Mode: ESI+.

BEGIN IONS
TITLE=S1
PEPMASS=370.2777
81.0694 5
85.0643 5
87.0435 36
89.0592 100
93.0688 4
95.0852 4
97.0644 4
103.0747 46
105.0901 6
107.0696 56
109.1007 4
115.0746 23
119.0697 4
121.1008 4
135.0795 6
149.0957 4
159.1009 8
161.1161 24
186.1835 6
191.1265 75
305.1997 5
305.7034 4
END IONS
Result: C17H40NO7+; most likely C17H36O7 as [M+NH4]+. No structure assigned. (p = 0.82). RT = 7.2 min

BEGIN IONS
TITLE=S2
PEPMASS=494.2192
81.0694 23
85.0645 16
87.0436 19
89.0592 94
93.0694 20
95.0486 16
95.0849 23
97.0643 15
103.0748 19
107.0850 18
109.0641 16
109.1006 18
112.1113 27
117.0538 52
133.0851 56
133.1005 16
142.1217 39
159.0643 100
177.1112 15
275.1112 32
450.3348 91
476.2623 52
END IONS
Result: Fragments with one fitting formula: 159.0643 C7H11O4+, 142.1217 C8H16NO+, 133.0851 C6H13O3+, 117.0538 C5H9O3+, 89.0592 C4H9O2+. Commonly read as 133.0851 (polyethylene glycol unit), 89.0592 (polyethylene glycol unit), though other structures fit. No confident formula. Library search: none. RT = 7.3 min

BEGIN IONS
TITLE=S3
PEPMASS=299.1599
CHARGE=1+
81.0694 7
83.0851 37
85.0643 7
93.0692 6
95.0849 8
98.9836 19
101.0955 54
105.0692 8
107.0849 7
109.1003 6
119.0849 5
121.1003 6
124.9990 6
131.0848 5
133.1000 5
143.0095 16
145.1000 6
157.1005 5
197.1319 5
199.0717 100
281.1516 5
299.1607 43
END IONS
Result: Main product ions: 199.0717 C6H16O5P+, 101.0955 C6H13O+, 98.9836 H4O4P+, 83.0851 C6H11+. Likely Bis(2-butoxyethyl) hydrogen phosphate, CCCCOCCOP(=O)(O)OCCOCCCC or a close isomer (C12H27O6P, [M+H]+). Likely class: Organic phosphoric acids and derivatives. (p = 0.82). RT = 7.4 min.
Candidates for C12H27O6P [M+H]+, with the chance of each: Bis(2-butoxyethyl) hydrogen phosphate, CCCCOCCOP(=O)(O)OCCOCCCC, p=0.15; something else, p=0.85

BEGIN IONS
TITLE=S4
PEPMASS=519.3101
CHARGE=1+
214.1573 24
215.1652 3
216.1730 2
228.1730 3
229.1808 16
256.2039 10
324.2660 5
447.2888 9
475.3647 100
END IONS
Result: Best ion formula, uncertain: C24H48NaO10+. This scan alone may not settle the call. Some main peaks are unassigned, so the spectrum may be mixed. RT = 7.5 min

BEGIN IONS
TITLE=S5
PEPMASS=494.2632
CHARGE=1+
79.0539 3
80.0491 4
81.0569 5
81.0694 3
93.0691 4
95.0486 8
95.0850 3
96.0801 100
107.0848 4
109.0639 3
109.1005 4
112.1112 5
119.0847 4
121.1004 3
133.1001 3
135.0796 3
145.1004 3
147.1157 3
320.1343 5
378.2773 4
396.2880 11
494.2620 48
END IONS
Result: Mass differences fit H3PO4 to 396.2880. Candidate ion formulas, none certain: C26H41NO6P+ 0.88. Top candidate: [M+H]+ of C26H40NO6P. Under C26H41NO6P+: main product ions: 396.2880 C26H38NO2+, 119.0847 C9H11+, 112.1112 C7H14N+, 109.1005 C8H13+, 96.0801 C6H10N+, 95.0486 C6H7O+. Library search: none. RT = 7.5 min

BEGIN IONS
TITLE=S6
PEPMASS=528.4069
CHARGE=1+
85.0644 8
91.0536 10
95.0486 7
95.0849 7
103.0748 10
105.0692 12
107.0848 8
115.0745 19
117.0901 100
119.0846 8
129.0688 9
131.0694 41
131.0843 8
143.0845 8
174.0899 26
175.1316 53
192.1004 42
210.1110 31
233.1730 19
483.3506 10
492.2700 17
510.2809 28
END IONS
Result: Mass differences fit C2H7N to 483.3506. Best ion formula, uncertain: C26H58NO9+. This scan alone may not settle the call. (p = 0.89). RT = 7.5 min

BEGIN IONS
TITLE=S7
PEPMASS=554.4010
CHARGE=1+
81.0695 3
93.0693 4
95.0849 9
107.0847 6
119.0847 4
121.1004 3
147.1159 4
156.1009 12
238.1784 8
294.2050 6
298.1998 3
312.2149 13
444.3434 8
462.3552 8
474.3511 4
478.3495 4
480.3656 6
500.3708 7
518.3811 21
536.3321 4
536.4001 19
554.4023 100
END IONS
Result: Mass differences fit 2 H2O to 518.3811, 3 H2O to 500.3708. Assigned ions: 518.3811 C31H52NO5+, 312.2149 C17H30NO4+, 156.1009 C8H14NO2+. Best ion formula, uncertain: C31H56NO7+. (p = 0.77). RT = 7.5 min

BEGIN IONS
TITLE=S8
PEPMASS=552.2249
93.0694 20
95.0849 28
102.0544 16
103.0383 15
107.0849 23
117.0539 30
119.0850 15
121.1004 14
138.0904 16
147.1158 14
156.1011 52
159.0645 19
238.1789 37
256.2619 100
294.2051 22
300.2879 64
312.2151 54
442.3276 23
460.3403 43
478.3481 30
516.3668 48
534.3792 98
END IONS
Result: Best ion formula, uncertain: C23H38NO14+. (p = 0.58). RT = 7.8 min

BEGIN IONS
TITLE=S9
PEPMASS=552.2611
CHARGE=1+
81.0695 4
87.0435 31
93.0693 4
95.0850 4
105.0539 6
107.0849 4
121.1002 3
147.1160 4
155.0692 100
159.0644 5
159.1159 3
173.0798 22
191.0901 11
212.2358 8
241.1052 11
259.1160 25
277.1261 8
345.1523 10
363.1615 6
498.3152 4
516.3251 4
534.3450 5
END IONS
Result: Main product ions: 155.0692 C8H11O3+, 87.0435 C4H7O2+. [M+NH4]+ of C24H38O13, probably CC(O)CC(=O)OC(C)CC(=O)OC(C)CC(=O)OC(C)CC(=O)OC(C)CC(=O)OC(C)CC(=O)O. (p = 0.74). RT = 7.9 min.
Candidates for C24H38O13 [M+NH4]+, with the chance of each: CC(O)CC(=O)OC(C)CC(=O)OC(C)CC(=O)OC(C)CC(=O)OC(C)CC(=O)OC(C)CC(=O)O, p=0.74; something else, p=0.26

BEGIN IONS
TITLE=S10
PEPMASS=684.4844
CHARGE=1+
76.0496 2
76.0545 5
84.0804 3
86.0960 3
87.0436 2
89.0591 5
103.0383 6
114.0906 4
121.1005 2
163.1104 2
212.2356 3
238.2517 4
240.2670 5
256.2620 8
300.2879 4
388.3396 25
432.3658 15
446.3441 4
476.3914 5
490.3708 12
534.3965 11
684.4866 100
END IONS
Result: Best ion formula, uncertain: C34H70NO12+. The call may need more than this one scan. (p = 0.64). RT = 7.9 min

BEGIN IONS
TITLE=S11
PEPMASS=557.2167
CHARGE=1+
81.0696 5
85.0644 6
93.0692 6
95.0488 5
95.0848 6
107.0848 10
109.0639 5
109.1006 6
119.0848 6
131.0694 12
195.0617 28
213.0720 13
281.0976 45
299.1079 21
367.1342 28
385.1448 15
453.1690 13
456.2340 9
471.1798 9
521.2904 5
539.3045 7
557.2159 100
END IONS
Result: Tentatively CC(O)CC(=O)OC(C)CC(=O)OC(C)CC(=O)OC(C)CC(=O)OC(C)CC(=O)OC(C)CC(=O)O (C24H38O13, [M+Na]+). (p = 0.51). RT = 7.9 min.
Candidates for C24H38O13 [M+Na]+, with the chance of each: CC(O)CC(=O)OC(C)CC(=O)OC(C)CC(=O)OC(C)CC(=O)OC(C)CC(=O)OC(C)CC(=O)O, p=0.51; something else, p=0.49

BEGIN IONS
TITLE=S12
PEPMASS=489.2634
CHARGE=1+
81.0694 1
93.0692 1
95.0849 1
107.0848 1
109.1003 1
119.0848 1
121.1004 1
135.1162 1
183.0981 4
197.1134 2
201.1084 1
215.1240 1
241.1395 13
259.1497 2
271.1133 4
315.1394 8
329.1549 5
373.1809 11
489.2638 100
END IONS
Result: Fragment formulas: 373.1809 C16H30NaO8+, 241.1395 C11H22NaO4+. C22H42NaO10+; most likely C22H42O10 as [M+Na]+. No structure assigned. (p = 0.87). RT = 8.0 min

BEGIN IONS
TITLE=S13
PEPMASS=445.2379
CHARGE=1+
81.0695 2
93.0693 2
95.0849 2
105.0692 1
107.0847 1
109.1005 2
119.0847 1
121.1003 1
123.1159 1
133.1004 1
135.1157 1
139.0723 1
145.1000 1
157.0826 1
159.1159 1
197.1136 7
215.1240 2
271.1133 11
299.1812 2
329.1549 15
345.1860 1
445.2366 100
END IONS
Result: Mass differences fit C6H10O4 to 299.1812. Fragment formulas: 329.1549 C14H26NaO7+, 271.1133 C11H20NaO6+, 215.1240 C9H20NaO4+, 197.1136 C9H18NaO3+. Best ion formula, uncertain: C20H38NaO9+. (p = 0.65). RT = 8.0 min

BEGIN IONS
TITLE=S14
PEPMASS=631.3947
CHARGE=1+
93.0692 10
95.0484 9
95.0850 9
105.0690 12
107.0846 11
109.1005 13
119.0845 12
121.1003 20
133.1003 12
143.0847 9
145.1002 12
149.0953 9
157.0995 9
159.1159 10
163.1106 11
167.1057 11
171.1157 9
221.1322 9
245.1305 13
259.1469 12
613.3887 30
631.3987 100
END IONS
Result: Peaks explained: 259.1469 C20H19+, 245.1305 C19H17+, 133.1003 C10H13+, 121.1003 C9H13+, 119.0845 C9H11+, 109.1005 C8H13+. C40H55O6+; most likely C40H54O6 as [M+H]+. No structure assigned. Likely class: Prenol lipids. (p = 0.74). RT = 8.1 min

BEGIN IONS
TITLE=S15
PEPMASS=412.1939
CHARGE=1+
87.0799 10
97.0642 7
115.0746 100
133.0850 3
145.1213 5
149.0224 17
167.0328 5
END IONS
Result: Fragment formulas: 167.0328 C8H7O4+, 149.0224 C8H5O3+, 145.1213 C8H17O2+, 115.0746 C6H11O2+, 97.0642 C6H9O+, 87.0799 C5H11O+. C20H30NO8+; most likely C20H26O8 as [M+NH4]+. No structure assigned. (p = 0.86). RT = 8.2 min

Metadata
Source given for the study: environmental samples
Mass spectrometer: Q Exactive
Sample metadata: setting: BEAST 2018 mesocosm experiment; time: time point A; bloom: 2; material: sea spray aerosol
Dataset: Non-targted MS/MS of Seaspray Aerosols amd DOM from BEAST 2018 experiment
